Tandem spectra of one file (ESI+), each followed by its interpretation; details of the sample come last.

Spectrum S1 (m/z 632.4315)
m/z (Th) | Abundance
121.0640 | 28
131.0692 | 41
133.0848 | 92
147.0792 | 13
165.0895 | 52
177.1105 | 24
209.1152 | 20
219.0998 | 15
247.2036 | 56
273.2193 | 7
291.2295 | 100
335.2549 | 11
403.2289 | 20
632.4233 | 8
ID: C33H62NO10+; most likely C33H58O10 as [M+NH4]+. No structure assigned. Elutes at 16.0 min.
Structure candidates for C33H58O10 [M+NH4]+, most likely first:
  CCCCCCCCCc1ccc(OCCOCCOCCOCCOCCOCCOCCOCCC(=O)OC)cc1, p=48%
  CCCCCCCCCc1ccc(OCCOCCOCCOCCOCCOCCOCCOCCOCC=O)cc1, p=7%
  CCCCCCCCCc1ccc(OCCOCCOCCOCCOCCOCCOCCOCCOC(C)=O)cc1, p=4%
  something else, p=41%
Annotated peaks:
  121.0640 C8H9O+
  131.0692 C6H11O3+
  133.0848 C6H13O3+
  147.0792 C10H11O+
  165.0895 C10H13O2+
  177.1105 C8H17O4+
  209.1152 C12H17O3+
  219.0998 C13H15O3+
  247.2036 C17H27O+
  273.2193 C19H29O+
  291.2295 C19H31O2+
  335.2549 C21H35O3+
  403.2289 C20H35O8+

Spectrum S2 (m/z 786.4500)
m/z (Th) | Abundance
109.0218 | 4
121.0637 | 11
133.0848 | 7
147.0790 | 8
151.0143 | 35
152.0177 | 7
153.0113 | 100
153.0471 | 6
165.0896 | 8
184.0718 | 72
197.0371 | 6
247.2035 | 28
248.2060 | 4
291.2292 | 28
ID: Small ions: 133.0848 C6H13O3+, 121.0637 C8H9O+. Formula: undetermined. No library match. Elutes at 16.2 min.

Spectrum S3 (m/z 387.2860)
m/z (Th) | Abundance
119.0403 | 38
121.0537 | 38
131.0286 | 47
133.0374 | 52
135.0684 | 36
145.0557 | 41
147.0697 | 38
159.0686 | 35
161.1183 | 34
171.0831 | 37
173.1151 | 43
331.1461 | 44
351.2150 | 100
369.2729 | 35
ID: Ion formula probably C25H39O3+. Some main peaks are unassigned, so the spectrum may be mixed. Elutes at 16.2 min.

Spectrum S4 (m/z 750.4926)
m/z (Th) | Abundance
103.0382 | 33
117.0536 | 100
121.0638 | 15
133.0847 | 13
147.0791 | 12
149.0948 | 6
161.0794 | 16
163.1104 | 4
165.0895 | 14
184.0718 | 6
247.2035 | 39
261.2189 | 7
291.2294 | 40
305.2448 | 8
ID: Likely CCCCCCCCCc1ccc(OCCOCCOCCOCCOCCOCCOCCOCCOCCOCCOCC(=O)OC)cc1 (C38H68O13, [M+NH4]+). Elutes at 16.3 min.
Structure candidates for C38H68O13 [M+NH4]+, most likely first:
  CCCCCCCCCc1ccc(OCCOCCOCCOCCOCCOCCOCCOCCOCCOCCOCC(=O)OC)cc1, p=72%
  CCCCCCCCCc1ccc(OCCOCCOCCOCCOCCOCCOCCOCCOCCOCCOCCC(=O)O)cc1, p=5%
  something else, p=23%
Annotated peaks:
  103.0382 C4H7O3+ (piece *COCC(=O)OC)
  117.0536 C5H9O3+ (piece *CCOCC(=O)OC)
  121.0638 C8H9O+
  133.0847 C6H13O3+
  147.0791 C10H11O+
  149.0948 C10H13O+
  161.0794 C7H13O4+ (piece *CCOCCOCC(=O)OC)
  163.1104 C11H15O+
  165.0895 C10H13O2+
  247.2035 C17H27O+ (piece *CCOc1ccc(CCCCCCCCC)cc1)
  261.2189 C18H29O+
  291.2294 C19H31O2+ (piece *CCOCCOc1ccc(CCCCCCCCC)cc1)
  305.2448 C20H33O2+

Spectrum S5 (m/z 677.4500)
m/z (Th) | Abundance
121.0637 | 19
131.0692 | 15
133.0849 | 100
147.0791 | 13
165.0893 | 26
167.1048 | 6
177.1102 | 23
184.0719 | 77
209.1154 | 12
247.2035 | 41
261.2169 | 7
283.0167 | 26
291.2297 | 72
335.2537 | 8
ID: Small ions: 133.0849 C6H13O3+, 131.0692 C6H11O3+, 121.0637 C8H9O+. Often a marker: 133.0849 (polyethylene glycol unit); isomers are possible. Formula: undetermined. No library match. Elutes at 16.4 min.

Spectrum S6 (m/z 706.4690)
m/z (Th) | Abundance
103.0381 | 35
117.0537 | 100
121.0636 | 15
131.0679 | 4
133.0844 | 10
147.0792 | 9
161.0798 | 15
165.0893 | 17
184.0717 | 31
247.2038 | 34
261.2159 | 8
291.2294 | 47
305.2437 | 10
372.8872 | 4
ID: Small ions: 161.0798 C7H13O4+, 121.0636 C8H9O+, 117.0537 C5H9O3+, 103.0381 C4H7O3+. Formula: undetermined. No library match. Elutes at 16.6 min.

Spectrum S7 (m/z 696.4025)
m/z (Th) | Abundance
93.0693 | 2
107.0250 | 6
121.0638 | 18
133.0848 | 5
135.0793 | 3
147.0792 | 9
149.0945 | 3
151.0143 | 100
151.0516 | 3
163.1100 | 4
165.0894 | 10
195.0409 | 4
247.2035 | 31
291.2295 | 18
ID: Small ions: 121.0638 C8H9O+. Ranked ion formulas (unconfirmed): C33H63NO12P+ (95% of fragment height). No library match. Elutes at 16.6 min.

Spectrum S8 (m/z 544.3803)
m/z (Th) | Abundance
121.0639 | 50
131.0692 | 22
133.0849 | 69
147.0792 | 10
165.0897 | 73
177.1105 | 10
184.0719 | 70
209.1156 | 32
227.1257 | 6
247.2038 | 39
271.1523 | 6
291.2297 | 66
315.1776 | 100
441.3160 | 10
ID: Small ions: 133.0849 C6H13O3+, 131.0692 C6H11O3+, 121.0639 C8H9O+. Often a marker: 133.0849 (polyethylene glycol unit); isomers are possible. Formula: undetermined. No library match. Elutes at 16.7 min.

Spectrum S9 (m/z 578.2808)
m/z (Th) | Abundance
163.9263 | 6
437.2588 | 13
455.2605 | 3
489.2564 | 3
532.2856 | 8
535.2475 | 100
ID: Ion formula C28H46NNaO8P+; adduct and structure open. This scan alone may not settle the call. Elutes at 16.7 min.

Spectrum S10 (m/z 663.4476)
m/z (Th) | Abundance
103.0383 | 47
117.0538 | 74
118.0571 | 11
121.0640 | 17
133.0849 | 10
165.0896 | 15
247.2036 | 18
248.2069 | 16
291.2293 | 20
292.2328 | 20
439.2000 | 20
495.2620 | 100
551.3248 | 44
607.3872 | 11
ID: [M+H]+ of C42H63O4P; best candidate, uncertain: Tris(2,4-di-tert-butylphenyl)phosphate, CC(C)(C)c1ccc(OP(=O)(Oc2ccc(C(C)(C)C)cc2C(C)(C)C)Oc2ccc(C(C)(C)C)cc2C(C)(C)C)c(C(C)(C)C)c1. Elutes at 16.8 min.
Structure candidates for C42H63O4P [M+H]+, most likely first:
  Tris(2,4-di-tert-butylphenyl)phosphate, CC(C)(C)c1ccc(OP(=O)(Oc2ccc(C(C)(C)C)cc2C(C)(C)C)Oc2ccc(C(C)(C)C)cc2C(C)(C)C)c(C(C)(C)C)c1, p=55%
  tris(3,5-ditert-butylphenyl) phosphate, CC(C)(C)c1cc(OP(=O)(Oc2cc(C(C)(C)C)cc(C(C)(C)C)c2)Oc2cc(C(C)(C)C)cc(C(C)(C)C)c2)cc(C(C)(C)C)c1, p=10%
  tris(3,4-ditert-butylphenyl) phosphate, CC(C)(C)c1ccc(OP(=O)(Oc2ccc(C(C)(C)C)c(C(C)(C)C)c2)Oc2ccc(C(C)(C)C)c(C(C)(C)C)c2)cc1C(C)(C)C, p=4%
  tris(2,5-ditert-butylphenyl) phosphate, CC(C)(C)c1ccc(C(C)(C)C)c(OP(=O)(Oc2cc(C(C)(C)C)ccc2C(C)(C)C)Oc2cc(C(C)(C)C)ccc2C(C)(C)C)c1, p=4%
  something else, p=27%
Annotated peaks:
  121.0640 C8H9O+
  247.2036 C17H27O+
  439.2000 C26H32O4P+
  495.2620 C30H40O4P+ (C12H24 lost)
  551.3248 C34H48O4P+ (C8H16 lost)
  607.3872 C38H56O4P+ (C4H8 lost)

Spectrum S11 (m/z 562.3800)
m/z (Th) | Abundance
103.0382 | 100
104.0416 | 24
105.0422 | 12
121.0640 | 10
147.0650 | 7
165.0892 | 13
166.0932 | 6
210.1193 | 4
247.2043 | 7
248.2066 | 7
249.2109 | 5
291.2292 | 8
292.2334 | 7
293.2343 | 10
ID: Small ions: 121.0640 C8H9O+, 103.0382 C4H7O3+. Formula: undetermined. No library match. Elutes at 16.8 min.

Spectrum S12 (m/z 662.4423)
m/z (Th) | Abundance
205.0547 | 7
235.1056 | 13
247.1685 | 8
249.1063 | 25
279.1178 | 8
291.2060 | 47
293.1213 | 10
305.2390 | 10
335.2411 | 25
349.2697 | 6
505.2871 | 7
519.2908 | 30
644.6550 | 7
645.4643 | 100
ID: Ion formula C34H64NO11+; adduct and structure open. This scan alone may not settle the call. Some main peaks are unassigned, so the spectrum may be mixed. Elutes at 16.9 min.

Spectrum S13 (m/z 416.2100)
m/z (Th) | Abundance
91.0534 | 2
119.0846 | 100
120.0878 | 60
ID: Ion formula probably C24H31O6+. What was isolated is the M+1 isotope of that ion. Elutes at 16.9 min.

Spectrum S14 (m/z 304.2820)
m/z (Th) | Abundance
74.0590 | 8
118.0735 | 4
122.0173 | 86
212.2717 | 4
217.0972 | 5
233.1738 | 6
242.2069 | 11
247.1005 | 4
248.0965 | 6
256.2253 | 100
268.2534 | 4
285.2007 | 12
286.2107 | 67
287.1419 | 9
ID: Ion formula probably C17H38NO3+. Elutes at 17.0 min.

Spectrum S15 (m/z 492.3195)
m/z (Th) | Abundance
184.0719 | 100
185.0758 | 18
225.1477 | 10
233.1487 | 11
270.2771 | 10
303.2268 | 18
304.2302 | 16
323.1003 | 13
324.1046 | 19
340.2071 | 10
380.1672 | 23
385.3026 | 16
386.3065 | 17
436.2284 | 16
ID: Ion formula C28H47NO4P+; adduct and structure open. This ion alone may not settle the call. Elutes at 17.1 min.

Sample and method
Organism: Homo sapiens
Mass spectrometer: LTQ Orbitrap Velos
Preparation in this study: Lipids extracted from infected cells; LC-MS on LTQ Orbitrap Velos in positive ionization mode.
Material: cells
Strain: 2B4
Time: 60 h post-infection
Treatment: icSARS-CoV infection
Dose: MOI 5
Method: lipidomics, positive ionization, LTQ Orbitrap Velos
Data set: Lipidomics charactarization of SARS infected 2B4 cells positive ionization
Keywords: proteomics
MassIVE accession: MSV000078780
